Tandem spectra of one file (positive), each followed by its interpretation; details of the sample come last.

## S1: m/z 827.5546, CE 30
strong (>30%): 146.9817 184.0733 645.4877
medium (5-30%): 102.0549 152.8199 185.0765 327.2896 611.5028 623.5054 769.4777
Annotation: Fragments with one fitting formula: 102.0549 C4H8NO2+. Elutes at 9.0 min.

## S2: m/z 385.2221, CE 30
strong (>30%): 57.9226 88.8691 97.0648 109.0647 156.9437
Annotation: Fragments: 109.0647 C7H9O+, 97.0648 C6H9O+. Ion formula probably C20H33O7+. Confidence 0.72. The spectrum may be mixed. Elutes at 9.0 min.

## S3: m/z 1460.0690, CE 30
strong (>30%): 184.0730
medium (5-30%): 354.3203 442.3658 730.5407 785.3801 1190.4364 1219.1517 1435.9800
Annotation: Probably PC 32:2, C40H76NO8P, as [2M+H]+. Another ion of the same compound would help confirm this. Confidence 0.80. Elutes at 9.0 min.

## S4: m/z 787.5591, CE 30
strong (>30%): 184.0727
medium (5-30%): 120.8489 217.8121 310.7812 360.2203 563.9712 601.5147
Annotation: Peaks explained: 601.5147 C34H69N2O6+, 184.0727 C5H15NO4P+. A weak lead: PC 34:4;O, C42H76NO9P, [M+NH4]+. Confidence 0.52. Elutes at 9.3 min.

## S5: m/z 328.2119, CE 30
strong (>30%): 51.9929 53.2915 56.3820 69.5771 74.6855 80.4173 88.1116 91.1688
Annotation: Ion formula probably C17H30NO5+. Another ion of the same compound would help confirm this. Much of the strong signal is not assigned to this ion. The spectrum may be mixed. Elutes at 9.2 min.

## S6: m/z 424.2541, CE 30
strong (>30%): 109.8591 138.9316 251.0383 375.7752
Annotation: Ion formula probably C19H38NO9+. Another ion of the same compound would help confirm this. Much of the strong signal is not assigned to this ion. The spectrum may be mixed. Elutes at 9.2 min.

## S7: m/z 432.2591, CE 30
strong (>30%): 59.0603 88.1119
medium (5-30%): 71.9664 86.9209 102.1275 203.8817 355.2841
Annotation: Fragments with one fitting formula: 102.1275 C6H16N+, 88.1119 C5H14N+, 59.0603 C2H7N2+. The spectrum may be mixed. Elutes at 9.0 min.

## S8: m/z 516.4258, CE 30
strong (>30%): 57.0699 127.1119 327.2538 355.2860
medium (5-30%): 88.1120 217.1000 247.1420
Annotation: Fragment formulas: 127.1119 C8H15O+, 57.0699 C4H9+. Ion formula C29H58NO6+; adduct and structure open. Elutes at 9.2 min.

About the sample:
Species: Caenorhabditis elegans
MS platform: Thermo Orbitrap ID-X Tribrid
Sample: genotype: osm-8(dr170) ptr-23(dr180) double mutant; medium: NGM plates with OP50, 51 mM NaCl; time: day 1 adult; material: whole worms (day 1 adults); method: positive mode lipidomics, C18; sample source: C.Elegans tissue
Data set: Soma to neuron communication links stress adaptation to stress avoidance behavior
